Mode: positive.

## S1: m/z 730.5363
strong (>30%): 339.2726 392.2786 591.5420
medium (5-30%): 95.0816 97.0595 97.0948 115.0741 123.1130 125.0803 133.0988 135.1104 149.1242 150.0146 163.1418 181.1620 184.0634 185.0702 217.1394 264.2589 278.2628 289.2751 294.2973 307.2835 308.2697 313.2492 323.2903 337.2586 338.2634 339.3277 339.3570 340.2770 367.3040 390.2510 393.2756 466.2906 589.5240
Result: Ion formula probably C40H77NO8P+. Retention 14.9 min.

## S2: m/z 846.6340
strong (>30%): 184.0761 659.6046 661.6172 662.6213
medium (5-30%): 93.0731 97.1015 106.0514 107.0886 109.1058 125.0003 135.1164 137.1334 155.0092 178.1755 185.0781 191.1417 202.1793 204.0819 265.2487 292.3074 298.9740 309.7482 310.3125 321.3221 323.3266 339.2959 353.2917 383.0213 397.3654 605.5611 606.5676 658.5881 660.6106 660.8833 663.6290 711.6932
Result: Small ions: 137.1334 C10H17+, 135.1164 C10H15+, 97.1015 C7H13+. Retention 18.7 min.

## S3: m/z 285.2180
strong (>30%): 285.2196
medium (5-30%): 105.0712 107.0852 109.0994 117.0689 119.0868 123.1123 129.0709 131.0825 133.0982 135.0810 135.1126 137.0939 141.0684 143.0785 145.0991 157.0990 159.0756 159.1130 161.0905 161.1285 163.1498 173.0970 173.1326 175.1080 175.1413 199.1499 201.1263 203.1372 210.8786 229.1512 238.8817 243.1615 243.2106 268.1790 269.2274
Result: Composition C20H29O+; not identified further. A better scan would help confirm this. Retention 18.7 min.

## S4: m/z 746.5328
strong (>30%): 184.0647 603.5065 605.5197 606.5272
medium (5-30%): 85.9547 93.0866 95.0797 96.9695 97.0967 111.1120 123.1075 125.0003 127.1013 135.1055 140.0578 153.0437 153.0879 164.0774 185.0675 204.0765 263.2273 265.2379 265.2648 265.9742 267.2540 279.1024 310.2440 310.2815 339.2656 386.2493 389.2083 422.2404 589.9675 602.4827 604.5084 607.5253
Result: Tentatively the lipid PS 34:0 (C40H78NO10P, [M+H-H2O]+). Retention 14.9 min.

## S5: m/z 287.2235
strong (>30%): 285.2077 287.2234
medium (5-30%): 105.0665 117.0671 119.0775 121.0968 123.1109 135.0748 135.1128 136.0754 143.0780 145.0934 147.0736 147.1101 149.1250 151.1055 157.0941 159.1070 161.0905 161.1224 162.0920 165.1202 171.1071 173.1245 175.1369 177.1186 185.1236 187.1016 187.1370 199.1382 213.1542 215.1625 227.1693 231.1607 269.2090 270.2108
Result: Mass differences fit C4H8 to 231.1607. Retention 14.8 min.

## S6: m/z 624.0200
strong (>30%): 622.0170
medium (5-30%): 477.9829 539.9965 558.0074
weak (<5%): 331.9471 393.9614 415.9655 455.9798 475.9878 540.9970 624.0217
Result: Reads as inorganic or metal-containing ion. Retention 19.5 min.

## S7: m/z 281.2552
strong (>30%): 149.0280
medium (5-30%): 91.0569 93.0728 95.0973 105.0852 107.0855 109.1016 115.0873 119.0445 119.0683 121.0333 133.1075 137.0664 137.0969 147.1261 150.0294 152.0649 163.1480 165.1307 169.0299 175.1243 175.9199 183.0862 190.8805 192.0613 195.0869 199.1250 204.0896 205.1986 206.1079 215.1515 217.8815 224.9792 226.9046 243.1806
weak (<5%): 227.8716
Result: No confident match or formula. Retention 18.6 min.

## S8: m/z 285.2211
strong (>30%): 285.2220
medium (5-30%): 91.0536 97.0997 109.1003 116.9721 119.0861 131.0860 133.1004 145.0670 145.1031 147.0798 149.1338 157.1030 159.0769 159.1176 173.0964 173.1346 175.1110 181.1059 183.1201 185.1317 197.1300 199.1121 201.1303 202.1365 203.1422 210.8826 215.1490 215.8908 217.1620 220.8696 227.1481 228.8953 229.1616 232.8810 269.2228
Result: Small ions: 159.1176 C12H15+, 131.0860 C10H11+, 119.0861 C9H11+, 97.0997 C7H13+. Retention 14.7 min.

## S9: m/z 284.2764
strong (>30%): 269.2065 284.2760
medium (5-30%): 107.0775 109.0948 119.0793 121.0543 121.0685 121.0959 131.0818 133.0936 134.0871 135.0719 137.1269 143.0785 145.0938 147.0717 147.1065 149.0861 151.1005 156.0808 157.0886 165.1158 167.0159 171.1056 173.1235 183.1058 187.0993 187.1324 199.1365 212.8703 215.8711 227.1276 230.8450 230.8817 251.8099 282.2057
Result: Not annotated. Retention 14.9 min.

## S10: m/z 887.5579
strong (>30%): 283.0188 341.3074 342.3057 605.5473 627.5339 628.5371 629.5447
medium (5-30%): 105.0712 109.0993 123.1178 [C9H15+] 151.1072 163.1445 165.1616 173.0266 175.1430 184.0727 185.0818 [C9H13O4+] 200.1470 244.2098 245.2288 269.2296 285.3168 [C19H41O+] 295.2768 395.3269 440.1157 586.7318 603.5455 605.6649 606.5513 607.5742 [C41H76NaO+] 627.6240 [C40H83O4+] 630.5461 725.5013 856.5433 885.5493 887.5517
Result: Tentatively the lipid PI 36:1 (C45H85O13P, [M+Na]+). Retention 15.4 min.

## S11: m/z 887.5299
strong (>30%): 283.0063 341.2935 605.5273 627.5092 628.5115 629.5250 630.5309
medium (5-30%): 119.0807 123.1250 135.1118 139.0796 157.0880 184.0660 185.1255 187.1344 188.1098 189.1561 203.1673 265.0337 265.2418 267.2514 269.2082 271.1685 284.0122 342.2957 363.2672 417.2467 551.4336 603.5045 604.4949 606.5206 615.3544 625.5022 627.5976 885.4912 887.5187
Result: Small ions: 135.1118 C5H15N2O2+. Retention 19.0 min.

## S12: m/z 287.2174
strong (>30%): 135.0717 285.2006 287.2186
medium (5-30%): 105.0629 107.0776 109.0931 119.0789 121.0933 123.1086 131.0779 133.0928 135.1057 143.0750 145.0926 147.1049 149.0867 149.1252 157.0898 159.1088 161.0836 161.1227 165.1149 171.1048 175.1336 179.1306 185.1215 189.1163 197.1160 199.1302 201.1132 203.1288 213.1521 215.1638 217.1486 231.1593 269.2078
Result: Mass differences fit H2O to 269.2078. Retention 14.8 min.

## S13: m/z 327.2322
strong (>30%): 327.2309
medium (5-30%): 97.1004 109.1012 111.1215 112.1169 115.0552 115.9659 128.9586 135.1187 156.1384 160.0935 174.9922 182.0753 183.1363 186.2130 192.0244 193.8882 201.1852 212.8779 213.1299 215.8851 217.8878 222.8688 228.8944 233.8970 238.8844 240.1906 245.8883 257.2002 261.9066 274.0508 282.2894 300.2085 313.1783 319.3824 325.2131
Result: Mass differences fit C2H8NO4P to 186.2130. Small ions: 115.0552 C9H7+, 109.1012 C8H13+, 97.1004 C7H13+. Retention 18.6 min.

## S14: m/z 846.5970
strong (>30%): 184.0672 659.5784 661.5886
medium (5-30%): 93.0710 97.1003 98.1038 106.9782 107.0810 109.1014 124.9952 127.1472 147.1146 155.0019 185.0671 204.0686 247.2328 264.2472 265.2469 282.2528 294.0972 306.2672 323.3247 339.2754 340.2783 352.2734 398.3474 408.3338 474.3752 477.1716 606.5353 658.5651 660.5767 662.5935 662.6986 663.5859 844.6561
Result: Ion formula probably C49H85NO8P+. Retention 19.0 min.

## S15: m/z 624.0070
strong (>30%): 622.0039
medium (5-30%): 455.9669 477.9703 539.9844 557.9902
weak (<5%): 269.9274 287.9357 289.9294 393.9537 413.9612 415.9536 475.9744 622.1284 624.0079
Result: Reads as inorganic or metal-containing ion. Retention 19.0 min.

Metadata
MS platform: maXis
Run details: method: aqueous extract, maXis; run type: blank
Dataset: Human dataset
